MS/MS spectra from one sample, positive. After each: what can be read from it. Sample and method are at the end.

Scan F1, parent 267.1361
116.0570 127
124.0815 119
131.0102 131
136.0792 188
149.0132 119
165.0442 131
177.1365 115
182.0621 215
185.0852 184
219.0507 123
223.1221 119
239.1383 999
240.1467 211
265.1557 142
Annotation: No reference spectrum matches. No formula scored well. Retention 3.0 min.

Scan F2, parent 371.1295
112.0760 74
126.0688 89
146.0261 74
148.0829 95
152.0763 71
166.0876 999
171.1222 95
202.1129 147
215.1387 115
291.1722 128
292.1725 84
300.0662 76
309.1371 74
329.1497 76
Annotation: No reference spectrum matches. No formula scored well. Precursor loses SO3 to 291.1722. Retention 3.0 min.

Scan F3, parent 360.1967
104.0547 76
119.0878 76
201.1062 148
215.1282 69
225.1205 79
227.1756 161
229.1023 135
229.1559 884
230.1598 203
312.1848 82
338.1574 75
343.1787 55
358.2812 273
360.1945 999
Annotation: Ion formula probably C16H30N3O4S+. (p = 0.58). Retention 3.0 min.
Chance of each structure for C16H29N3O4S [M+H]+: Met-Pro-Ile, CCC(C)C(NC(=O)C1CCCN1C(=O)C(N)CCSC)C(=O)O, p=0.35; Met-Pro-Leu, CSCCC(N)C(=O)N1CCCC1C(=O)NC(CC(C)C)C(=O)O, p=0.05; something else, p=0.60
Peak formulas, by exact mass: 119.0878 C6H15S+; 201.1062 C9H17N2OS+; 215.1282 C11H19O4+; 227.1756 C12H23N2O2+; 229.1559 C11H21N2O3+; 360.1945 precursor

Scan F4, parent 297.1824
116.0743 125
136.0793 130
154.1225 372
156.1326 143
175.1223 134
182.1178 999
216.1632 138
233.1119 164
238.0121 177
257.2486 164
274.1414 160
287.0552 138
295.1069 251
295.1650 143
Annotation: Ion formula probably C15H25N2O4+. A better scan would help confirm this. Retention 3.0 min.

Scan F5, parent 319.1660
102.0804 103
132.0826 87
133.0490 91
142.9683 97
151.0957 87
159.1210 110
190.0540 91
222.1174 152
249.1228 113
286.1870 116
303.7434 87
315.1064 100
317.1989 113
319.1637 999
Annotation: Ion formula probably C17H23N2O4+. A better scan would help confirm this. Retention 3.0 min.

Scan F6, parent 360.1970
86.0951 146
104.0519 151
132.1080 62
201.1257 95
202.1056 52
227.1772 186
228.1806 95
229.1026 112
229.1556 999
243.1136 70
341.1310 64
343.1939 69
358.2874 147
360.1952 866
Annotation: Ion formula probably C16H30N3O4S+. A better scan would help confirm this. (p = 0.70). Retention 3.0 min.
Chance of each structure for C16H29N3O4S [M+H]+: Met-Pro-Ile, CCC(C)C(NC(=O)C1CCCN1C(=O)C(N)CCSC)C(=O)O, p=0.24; Met-Pro-Leu, CSCCC(N)C(=O)N1CCCC1C(=O)NC(CC(C)C)C(=O)O, p=0.05; something else, p=0.71
Peak formulas, by exact mass: 86.0951 C5H12N+; 104.0519 C4H10NS+; 201.1257 C14H17O+; 202.1056 C9H16NO4+; 227.1772 C12H23N2O2+; 229.1556 C11H21N2O3+; 243.1136 C11H19N2O2S+; 360.1952 precursor

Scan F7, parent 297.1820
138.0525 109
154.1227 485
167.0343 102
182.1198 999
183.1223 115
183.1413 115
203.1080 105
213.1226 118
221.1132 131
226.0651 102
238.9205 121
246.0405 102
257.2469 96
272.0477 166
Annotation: Ion formula probably C15H25N2O4+. A better scan would help confirm this. Much of the strong signal is not assigned to this ion. Retention 3.0 min.

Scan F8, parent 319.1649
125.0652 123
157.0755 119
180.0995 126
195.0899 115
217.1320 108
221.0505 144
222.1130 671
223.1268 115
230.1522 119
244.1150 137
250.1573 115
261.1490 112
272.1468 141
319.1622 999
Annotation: Ion formula probably C17H23N2O4+. A better scan would help confirm this. Retention 3.0 min.

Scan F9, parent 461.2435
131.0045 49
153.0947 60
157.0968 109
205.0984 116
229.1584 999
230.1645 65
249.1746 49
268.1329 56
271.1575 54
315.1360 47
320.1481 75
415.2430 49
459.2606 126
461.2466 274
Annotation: Likely formula C20H36N4O6S ([M+H]+, ion C20H37N4O6S+). Class: Carboxylic acids and derivatives. A better scan would help confirm this. (p = 0.86). Retention 3.0 min.
Peak formulas, by exact mass: 157.0968 C7H13N2O2+; 229.1584 C16H21O+; 249.1746 C10H25N4OS+; 271.1575 C12H23N4OS+; 320.1481 C17H22NO5+; 461.2466 precursor

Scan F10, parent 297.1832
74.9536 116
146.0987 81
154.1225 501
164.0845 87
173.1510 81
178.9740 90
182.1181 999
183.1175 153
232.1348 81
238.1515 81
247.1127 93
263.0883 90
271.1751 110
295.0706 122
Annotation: Likely formula C15H24N2O4 ([M+H]+, ion C15H25N2O4+). A better scan would help confirm this. (p = 0.75). Retention 3.1 min.
Peak formulas, by exact mass: 154.1225 C9H16NO+; 182.1181 C10H16NO2+; 183.1175 C14H15+; 232.1348 C14H18NO2+ loss of CH7NO2

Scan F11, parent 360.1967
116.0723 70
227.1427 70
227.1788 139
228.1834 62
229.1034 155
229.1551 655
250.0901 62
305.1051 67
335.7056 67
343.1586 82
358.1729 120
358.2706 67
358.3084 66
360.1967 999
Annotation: Ion formula probably C16H30N3O4S+. (p = 0.58). Retention 3.1 min.
Chance of each structure for C16H29N3O4S [M+H]+: Met-Pro-Ile, CCC(C)C(NC(=O)C1CCCN1C(=O)C(N)CCSC)C(=O)O, p=0.38; Met-Pro-Leu, CSCCC(N)C(=O)N1CCCC1C(=O)NC(CC(C)C)C(=O)O, p=0.04; CSCCC(N)C(=O)N1CCC(C(=O)NC(C(=O)O)C(C)C)CC1, p=0.04; something else, p=0.54
Peak formulas, by exact mass: 229.1034 C15H17S+; 229.1551 C11H21N2O3+; 250.0901 C13H16NO2S+; 360.1967 precursor

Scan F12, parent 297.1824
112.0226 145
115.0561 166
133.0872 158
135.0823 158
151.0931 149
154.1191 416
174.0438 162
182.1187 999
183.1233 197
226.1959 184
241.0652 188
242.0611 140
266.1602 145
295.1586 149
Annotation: Ion formula probably C15H25N2O4+. A better scan would help confirm this. Much of the strong signal is not assigned to this ion. Retention 3.1 min.

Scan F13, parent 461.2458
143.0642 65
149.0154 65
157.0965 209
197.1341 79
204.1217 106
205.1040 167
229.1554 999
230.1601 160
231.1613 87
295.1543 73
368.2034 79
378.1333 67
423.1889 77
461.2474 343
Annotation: Likely formula C20H36N4O6S ([M+H]+, ion C20H37N4O6S+). Class: Carboxylic acids and derivatives. A better scan would help confirm this. (p = 0.86). Retention 3.1 min.
Chance of each structure for C20H36N4O6S [M+H]+: CCC(C)C(NC(=O)C1CCCN1C(=O)C(CCSC)NC(=O)C(N)C(C)O)C(=O)O (in silico), p=0.10; CSCCC(NC(=O)C(N)C(C)O)C(=O)N1CCCC1C(=O)NC(CC(C)C)C(=O)O (in silico), p=0.05; something else, p=0.85
Peak formulas, by exact mass: 143.0642 C6H11N2S+; 149.0154 C7H5N2S+; 157.0965 C7H13N2O2+; 204.1217 C9H18NO4+; 205.1040 C13H17S+; 229.1554 C11H21N2O3+; 461.2474 precursor

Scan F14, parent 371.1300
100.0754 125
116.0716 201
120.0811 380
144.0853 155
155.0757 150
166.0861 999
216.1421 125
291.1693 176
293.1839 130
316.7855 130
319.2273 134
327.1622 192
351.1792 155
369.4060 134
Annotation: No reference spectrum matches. No formula scored well. By mass alone: 120.0811 C8H10N+, 116.0716 C5H10NO2+. Retention 3.1 min.

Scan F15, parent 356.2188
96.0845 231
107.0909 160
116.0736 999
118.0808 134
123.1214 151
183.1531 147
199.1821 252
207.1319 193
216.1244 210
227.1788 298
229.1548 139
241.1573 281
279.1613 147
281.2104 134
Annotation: Ion formula probably C17H30N3O5+. A better scan would help confirm this. Retention 3.1 min.

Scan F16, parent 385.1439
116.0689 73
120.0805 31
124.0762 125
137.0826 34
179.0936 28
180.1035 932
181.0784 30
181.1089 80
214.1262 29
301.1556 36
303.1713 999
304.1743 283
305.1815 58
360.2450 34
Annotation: Ion formula probably C17H25N2O6S+. A better scan would help confirm this. (p = 0.66). Retention 3.2 min.
Peak formulas, by exact mass: 116.0689 C5H10NO2+; 124.0762 C7H10NO+; 303.1713 C17H23N2O3+ loss of H2O3S

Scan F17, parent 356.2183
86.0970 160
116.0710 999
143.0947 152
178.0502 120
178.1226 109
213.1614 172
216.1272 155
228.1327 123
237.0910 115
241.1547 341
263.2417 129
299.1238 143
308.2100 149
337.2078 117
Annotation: Ion formula probably C17H30N3O5+. A better scan would help confirm this. (p = 0.81). Retention 3.2 min.
Peak formulas, by exact mass: 86.0970 C5H12N+; 116.0710 C5H10NO2+; 178.0502 C9H8NO3+; 178.1226 C11H16NO+; 228.1327 C10H18N3O3+; 241.1547 C12H21N2O3+

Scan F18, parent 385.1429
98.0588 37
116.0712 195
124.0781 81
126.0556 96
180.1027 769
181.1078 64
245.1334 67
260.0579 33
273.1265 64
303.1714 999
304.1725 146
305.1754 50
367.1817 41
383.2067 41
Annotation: Ion formula probably C17H25N2O6S+. A better scan would help confirm this. (p = 0.69). Retention 3.2 min.
Peak formulas, by exact mass: 116.0712 C5H10NO2+; 126.0556 C6H8NO2+; 180.1027 C10H14NO2+; 273.1265 C12H21N2O3S+; 303.1714 C17H23N2O3+ loss of H2O3S

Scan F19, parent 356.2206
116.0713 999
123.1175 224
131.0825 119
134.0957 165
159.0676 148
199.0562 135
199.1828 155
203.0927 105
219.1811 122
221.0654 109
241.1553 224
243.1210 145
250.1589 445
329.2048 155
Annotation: Ion formula probably C17H30N3O5+. A better scan would help confirm this. (p = 0.77). Retention 3.2 min.
Peak formulas, by exact mass: 116.0713 C5H10NO2+; 123.1175 C9H15+; 131.0825 C5H11N2O2+; 134.0957 C9H12N+; 203.0927 C9H15O5+; 241.1553 C12H21N2O3+; 329.2048 C16H29N2O5+ loss of HCN

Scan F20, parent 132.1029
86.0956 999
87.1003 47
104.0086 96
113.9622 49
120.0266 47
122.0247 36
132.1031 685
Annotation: Likely formula C6H13NO2 ([M+H]+, ion C6H14NO2+). Class: Carboxylic acids and derivatives. A better scan would help confirm this. (p = 0.91). Retention 3.2 min.
Chance of each structure for C6H13NO2 [M+H]+: Leucine, CC(C)CC(N)C(=O)O, p=0.24; something else, p=0.76
Peak formulas, by exact mass: 86.0956 C5H12N+ loss of CH2O2; 132.1031 precursor

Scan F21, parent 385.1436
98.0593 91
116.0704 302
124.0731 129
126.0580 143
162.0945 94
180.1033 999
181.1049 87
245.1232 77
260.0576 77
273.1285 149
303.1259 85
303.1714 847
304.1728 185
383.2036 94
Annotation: Ion formula probably C17H25N2O6S+. A better scan would help confirm this. (p = 0.68). Retention 3.2 min.
Peak formulas, by exact mass: 98.0593 C5H8NO+; 116.0704 C5H10NO2+; 162.0945 C7H16NOS+; 260.0576 C10H14NO5S+; 273.1285 C12H21N2O3S+; 303.1259 C14H23O5S+ loss of C3H2N2O; 303.1714 C17H23N2O3+ loss of H2O3S

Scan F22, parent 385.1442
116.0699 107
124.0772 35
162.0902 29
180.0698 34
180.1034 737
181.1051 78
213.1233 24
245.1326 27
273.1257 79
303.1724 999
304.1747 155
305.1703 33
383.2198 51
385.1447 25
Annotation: Ion formula probably C17H25N2O6S+. A better scan would help confirm this. (p = 0.66). Retention 3.2 min.
Peak formulas, by exact mass: 116.0699 C5H10NO2+; 303.1724 C17H23N2O3+ loss of H2O3S; 385.1447 precursor

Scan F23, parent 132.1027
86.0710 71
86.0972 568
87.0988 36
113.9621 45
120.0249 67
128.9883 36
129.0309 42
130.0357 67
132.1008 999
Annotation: Tentatively Leucine, CC(C)CC(N)C(=O)O or a related isomer (C6H13NO2, [M+H]+). Class: Carboxylic acids and derivatives. A better scan would help confirm this. (p = 0.57). Retention 3.2 min.
Chance of each structure for C6H13NO2 [M+H]+: Leucine, CC(C)CC(N)C(=O)O, p=0.57; Isoleucine, CCC(C)C(N)C(=O)O, p=0.06; something else, p=0.37
Peak formulas, by exact mass: 86.0972 C5H12N+ loss of CH2O2; 132.1008 precursor

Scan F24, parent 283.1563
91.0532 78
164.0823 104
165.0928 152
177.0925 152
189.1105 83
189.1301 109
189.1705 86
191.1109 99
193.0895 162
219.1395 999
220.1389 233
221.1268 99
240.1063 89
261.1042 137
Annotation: Likely formula C15H22O5 ([M+H]+, ion C15H23O5+). A better scan would help confirm this. (p = 0.70). Retention 3.2 min.
Peak formulas, by exact mass: 91.0532 C7H7+; 177.0925 C11H13O2+; 189.1105 C9H17O4+ loss of C6H6O; 219.1395 C14H19O2+ loss of CH2O2 + H2O

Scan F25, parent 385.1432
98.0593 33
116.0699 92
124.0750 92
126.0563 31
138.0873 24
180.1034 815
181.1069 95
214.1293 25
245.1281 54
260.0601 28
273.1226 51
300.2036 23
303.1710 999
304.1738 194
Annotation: Ion formula probably C17H25N2O6S+. A better scan would help confirm this. (p = 0.65). Retention 3.3 min.
Peak formulas, by exact mass: 116.0699 C5H10NO2+; 124.0750 C7H10NO+; 245.1281 C14H17N2O2+; 273.1226 C15H17N2O3+; 303.1710 C17H23N2O3+ loss of H2O3S

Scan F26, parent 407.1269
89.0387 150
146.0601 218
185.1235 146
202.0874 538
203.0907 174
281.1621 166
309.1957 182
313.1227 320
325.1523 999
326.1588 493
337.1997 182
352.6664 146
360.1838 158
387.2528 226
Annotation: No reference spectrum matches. Formula candidates: C19H23N2O6S+ (62% of fragment height). By mass alone: 89.0387 C7H5+. Retention 3.3 min.

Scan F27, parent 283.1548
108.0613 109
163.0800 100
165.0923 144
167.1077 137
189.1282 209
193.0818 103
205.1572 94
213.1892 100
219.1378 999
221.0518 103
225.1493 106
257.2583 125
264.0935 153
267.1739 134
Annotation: Ion formula probably C15H23O5+. (p = 0.80). Retention 3.3 min.
Peak formulas, by exact mass: 165.0923 C10H13O2+; 167.1077 C10H15O2+; 189.1282 C13H17O+ loss of C2H6O4; 205.1572 C14H21O+ loss of CH2O4; 219.1378 C14H19O2+ loss of CH2O2 + H2O; 225.1493 C13H21O3+ loss of C2H2O2

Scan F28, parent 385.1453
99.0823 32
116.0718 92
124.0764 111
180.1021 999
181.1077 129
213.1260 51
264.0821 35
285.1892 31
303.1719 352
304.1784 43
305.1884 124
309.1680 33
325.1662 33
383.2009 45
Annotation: Ion formula probably C17H25N2O6S+. A better scan would help confirm this. (p = 0.62). Retention 3.3 min.
Peak formulas, by exact mass: 116.0718 C5H10NO2+; 124.0764 C7H10NO+; 180.1021 C10H14NO2+; 213.1260 C15H17O+; 303.1719 C17H23N2O3+ loss of H2O3S; 305.1884 C17H25N2O3+ loss of SO3

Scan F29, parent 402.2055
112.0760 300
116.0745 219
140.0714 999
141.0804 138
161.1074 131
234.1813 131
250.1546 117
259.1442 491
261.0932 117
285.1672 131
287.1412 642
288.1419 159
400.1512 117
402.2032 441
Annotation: Likely formula C21H27N3O5 ([M+H]+, ion C21H28N3O5+). A better scan would help confirm this. (p = 0.74). Retention 3.3 min.
Peak formulas, by exact mass: 112.0760 C6H10NO+; 140.0714 C7H10NO2+; 161.1074 C10H13N2+; 250.1546 C13H20N3O2+; 259.1442 C15H19N2O2+; 261.0932 C18H13O2+; 285.1672 C15H25O5+; 402.2032 precursor

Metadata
Organism or sample type: Mus musculus
Mass spectrometer: maXis
Preparation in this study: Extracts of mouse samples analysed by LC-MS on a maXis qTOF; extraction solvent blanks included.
Genotype: Cd8a knockout
Model: MUP-uPA
Data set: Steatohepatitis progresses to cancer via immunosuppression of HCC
Keywords: HCC, NAFLD, NASH
